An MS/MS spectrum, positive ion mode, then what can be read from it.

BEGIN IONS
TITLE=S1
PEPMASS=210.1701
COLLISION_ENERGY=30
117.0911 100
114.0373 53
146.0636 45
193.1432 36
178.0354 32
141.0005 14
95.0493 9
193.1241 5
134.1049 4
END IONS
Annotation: The ion is C9H24NO4+. This ion alone may not settle the call. Observed at 0.5 min.

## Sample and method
Sample origin: Arabidopsis thaliana
MS platform: Thermo Q Exactive HF hybrid Orbitrap
Material: plant tissue
Method: lipidomics, CSH C18, positive mode
Data set: Arabidopsis Nit1 knockout metabolomics
Repository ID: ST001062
